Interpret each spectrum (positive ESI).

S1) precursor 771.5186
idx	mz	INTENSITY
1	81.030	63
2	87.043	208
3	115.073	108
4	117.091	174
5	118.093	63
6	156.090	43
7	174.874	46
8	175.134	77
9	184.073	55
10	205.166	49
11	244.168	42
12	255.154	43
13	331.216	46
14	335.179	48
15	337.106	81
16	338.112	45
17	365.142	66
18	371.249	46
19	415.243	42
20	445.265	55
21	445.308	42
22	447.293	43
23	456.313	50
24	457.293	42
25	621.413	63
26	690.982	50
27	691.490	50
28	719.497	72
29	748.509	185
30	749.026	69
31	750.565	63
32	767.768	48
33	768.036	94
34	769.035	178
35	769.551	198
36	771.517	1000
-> By mass alone: 117.091 C6H13O2+, 87.043 C4H7O2+. No confident formula. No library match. Retention 8.7 min.

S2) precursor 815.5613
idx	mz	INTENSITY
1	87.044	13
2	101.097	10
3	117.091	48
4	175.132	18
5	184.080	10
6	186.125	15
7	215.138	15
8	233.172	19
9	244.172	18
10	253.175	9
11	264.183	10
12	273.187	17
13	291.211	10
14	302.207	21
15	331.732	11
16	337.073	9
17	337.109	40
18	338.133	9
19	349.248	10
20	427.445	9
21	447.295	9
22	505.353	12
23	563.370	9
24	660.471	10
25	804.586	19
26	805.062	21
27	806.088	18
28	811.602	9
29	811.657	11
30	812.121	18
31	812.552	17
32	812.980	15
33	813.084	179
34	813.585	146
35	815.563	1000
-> Best ion formula, uncertain: C42H82NNaO10P+. What was isolated is the M+1 isotope of that ion. Retention 8.7 min.

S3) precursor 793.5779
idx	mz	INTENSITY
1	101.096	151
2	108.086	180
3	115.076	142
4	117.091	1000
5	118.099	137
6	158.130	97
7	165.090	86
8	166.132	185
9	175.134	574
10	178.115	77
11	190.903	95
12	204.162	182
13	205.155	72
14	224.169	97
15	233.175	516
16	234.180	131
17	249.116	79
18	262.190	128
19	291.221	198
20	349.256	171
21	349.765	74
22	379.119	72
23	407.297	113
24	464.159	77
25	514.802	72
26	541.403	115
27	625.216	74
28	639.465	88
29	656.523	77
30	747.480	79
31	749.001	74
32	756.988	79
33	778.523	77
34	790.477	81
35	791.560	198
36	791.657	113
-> By mass alone: 117.091 C6H13O2+, 101.096 C6H13O+. No confident formula. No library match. Retention 8.7 min.

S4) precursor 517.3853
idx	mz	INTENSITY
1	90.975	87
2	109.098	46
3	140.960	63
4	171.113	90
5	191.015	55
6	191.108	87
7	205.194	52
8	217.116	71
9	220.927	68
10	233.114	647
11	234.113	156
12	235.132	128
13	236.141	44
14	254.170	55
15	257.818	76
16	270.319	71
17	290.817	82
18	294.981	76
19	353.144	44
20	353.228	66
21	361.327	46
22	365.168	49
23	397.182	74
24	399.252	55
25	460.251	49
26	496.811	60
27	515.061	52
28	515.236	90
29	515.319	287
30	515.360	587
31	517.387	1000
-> Ion formula C30H54NaO5+; adduct and structure open. This scan alone may not settle the call. Retention 8.8 min.

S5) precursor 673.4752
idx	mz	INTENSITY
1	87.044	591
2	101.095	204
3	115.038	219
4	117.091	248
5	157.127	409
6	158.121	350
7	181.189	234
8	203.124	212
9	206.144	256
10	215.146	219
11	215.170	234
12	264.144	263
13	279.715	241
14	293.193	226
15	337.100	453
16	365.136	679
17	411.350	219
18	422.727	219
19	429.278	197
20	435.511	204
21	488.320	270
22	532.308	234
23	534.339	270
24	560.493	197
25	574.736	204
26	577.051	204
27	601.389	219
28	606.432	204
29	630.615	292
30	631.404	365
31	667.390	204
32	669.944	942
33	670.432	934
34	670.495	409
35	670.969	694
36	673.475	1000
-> By mass alone: 117.091 C6H13O2+, 115.038 C5H7O3+, 87.044 C4H7O2+. No confident formula. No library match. Retention 8.8 min.

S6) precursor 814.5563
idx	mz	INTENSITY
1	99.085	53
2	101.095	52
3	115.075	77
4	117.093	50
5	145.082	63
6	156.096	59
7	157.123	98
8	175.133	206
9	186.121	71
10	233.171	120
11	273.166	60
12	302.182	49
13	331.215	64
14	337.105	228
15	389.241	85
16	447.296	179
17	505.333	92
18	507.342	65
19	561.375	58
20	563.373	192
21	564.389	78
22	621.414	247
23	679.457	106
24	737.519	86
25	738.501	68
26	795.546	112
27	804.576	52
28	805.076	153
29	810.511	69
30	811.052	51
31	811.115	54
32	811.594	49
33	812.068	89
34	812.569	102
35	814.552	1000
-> Tentatively the lipid PS 36:0 (C42H82NO10P, [M+Na]+). Retention 8.8 min.

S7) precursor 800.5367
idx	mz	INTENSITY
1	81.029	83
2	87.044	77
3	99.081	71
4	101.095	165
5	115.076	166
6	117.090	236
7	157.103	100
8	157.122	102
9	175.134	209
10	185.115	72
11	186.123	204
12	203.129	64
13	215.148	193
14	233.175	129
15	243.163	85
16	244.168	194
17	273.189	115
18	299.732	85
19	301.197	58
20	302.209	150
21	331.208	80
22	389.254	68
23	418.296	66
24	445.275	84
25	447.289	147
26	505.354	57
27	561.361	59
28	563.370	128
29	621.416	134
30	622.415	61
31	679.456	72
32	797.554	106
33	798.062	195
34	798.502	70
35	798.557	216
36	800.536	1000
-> By mass alone: 115.076 C6H11O2+, 87.044 C4H7O2+. No confident formula. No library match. Retention 8.8 min.

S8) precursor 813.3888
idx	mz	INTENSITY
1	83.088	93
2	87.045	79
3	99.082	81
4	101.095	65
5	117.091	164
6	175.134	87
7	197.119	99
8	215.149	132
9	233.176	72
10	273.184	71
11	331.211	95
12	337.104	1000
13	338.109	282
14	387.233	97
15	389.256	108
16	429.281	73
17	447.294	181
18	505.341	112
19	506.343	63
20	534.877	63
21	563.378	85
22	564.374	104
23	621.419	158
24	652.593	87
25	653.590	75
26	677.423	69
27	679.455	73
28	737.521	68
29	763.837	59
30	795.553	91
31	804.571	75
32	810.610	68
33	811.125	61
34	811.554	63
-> By mass alone: 117.091 C6H13O2+, 87.045 C4H7O2+. No confident formula. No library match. Retention 8.8 min.

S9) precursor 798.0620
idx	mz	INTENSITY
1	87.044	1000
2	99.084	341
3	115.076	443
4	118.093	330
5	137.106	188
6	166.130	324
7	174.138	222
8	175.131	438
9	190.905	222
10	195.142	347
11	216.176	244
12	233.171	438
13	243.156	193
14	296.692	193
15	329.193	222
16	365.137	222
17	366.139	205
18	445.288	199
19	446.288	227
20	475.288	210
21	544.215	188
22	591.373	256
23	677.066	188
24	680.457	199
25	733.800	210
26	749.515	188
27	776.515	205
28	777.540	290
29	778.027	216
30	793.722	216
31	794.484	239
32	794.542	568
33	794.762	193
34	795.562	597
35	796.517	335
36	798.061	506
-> By mass alone: 115.076 C6H11O2+, 87.044 C4H7O2+. No confident formula. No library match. Retention 8.8 min.

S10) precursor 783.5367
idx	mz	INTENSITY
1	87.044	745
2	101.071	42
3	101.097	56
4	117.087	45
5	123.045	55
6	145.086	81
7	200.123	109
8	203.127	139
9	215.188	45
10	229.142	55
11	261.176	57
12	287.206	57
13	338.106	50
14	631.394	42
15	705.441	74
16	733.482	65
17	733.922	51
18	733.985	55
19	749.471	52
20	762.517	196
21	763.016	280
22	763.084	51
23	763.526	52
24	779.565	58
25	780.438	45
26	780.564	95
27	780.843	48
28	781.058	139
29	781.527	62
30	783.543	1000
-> By mass alone: 145.086 C7H13O3+, 123.045 C7H7O2+, 101.071 C4H9N2O+, 87.044 C4H7O2+. No confident formula. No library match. Retention 8.9 min.

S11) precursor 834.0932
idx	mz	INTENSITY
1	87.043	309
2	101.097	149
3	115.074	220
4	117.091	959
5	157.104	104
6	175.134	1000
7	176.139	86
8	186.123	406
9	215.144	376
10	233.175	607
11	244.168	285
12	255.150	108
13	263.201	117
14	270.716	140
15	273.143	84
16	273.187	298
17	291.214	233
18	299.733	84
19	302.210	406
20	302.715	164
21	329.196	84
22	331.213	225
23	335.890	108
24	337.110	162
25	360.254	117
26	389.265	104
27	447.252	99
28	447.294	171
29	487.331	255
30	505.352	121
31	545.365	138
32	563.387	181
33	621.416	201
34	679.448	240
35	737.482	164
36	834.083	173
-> By mass alone: 117.091 C6H13O2+, 101.097 C6H13O+, 87.043 C4H7O2+. No confident formula. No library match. Retention 8.9 min.

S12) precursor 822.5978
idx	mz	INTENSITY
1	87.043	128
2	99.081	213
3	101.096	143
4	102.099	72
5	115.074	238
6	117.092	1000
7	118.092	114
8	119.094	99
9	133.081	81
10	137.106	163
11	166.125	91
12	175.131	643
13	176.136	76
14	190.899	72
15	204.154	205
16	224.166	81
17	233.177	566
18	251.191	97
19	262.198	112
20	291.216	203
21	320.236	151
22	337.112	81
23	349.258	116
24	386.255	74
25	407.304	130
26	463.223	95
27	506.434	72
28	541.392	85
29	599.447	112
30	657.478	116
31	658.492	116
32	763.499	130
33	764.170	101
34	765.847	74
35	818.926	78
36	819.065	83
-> By mass alone: 117.092 C6H13O2+, 99.081 C6H11O+, 87.043 C4H7O2+. No confident formula. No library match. Retention 8.9 min.

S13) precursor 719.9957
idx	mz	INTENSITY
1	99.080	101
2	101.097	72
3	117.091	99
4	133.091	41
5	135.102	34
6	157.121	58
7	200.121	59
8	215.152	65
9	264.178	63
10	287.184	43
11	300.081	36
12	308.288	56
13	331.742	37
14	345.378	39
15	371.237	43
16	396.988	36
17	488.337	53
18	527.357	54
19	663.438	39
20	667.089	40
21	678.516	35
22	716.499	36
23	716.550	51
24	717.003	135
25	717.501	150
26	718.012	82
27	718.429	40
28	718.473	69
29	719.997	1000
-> By mass alone: 135.102 C6H15O3+, 101.097 C6H13O+. No confident formula. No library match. Retention 8.9 min.

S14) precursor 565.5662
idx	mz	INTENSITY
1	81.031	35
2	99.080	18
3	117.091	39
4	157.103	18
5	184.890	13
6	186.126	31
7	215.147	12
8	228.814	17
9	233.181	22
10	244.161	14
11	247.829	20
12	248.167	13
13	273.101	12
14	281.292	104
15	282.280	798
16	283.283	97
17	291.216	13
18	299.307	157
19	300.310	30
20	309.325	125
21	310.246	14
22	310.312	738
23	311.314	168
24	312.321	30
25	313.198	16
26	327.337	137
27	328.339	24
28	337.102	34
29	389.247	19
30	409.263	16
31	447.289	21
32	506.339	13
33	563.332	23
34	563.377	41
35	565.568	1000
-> Ion formula C36H73N2O2+; adduct and structure open. This scan alone may not settle the call. Retention 8.9 min.

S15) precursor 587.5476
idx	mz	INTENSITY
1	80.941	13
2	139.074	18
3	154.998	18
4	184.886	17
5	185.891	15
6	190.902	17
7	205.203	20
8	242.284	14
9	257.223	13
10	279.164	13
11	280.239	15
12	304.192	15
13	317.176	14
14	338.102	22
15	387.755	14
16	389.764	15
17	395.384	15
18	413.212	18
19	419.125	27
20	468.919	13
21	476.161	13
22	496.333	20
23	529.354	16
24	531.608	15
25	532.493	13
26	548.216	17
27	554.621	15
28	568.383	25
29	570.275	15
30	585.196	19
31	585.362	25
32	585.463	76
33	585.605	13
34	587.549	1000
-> Ion formula C36H72N2NaO2+; adduct and structure open. This ion alone may not settle the call. Retention 8.9 min.

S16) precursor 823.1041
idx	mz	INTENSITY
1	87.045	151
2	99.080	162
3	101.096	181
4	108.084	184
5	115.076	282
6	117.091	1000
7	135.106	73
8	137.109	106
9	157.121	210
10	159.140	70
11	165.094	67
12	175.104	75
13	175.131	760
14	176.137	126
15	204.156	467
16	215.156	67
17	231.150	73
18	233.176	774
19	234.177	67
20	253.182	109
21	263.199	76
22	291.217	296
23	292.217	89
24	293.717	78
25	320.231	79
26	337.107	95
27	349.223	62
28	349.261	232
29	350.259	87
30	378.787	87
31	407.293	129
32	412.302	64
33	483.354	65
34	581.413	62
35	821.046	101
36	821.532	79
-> By mass alone: 115.076 C6H11O2+, 87.045 C4H7O2+. No confident formula. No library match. Retention 8.9 min.

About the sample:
Organism: Homo sapiens
Instrument: maXis
Preparation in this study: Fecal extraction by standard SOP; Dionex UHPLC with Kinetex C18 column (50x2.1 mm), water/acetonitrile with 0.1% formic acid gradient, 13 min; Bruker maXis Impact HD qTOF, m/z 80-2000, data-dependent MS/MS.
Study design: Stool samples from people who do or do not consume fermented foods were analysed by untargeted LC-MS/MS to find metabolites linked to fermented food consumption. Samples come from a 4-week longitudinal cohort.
Material: feces
Data set: Danone fermentation study
Accession: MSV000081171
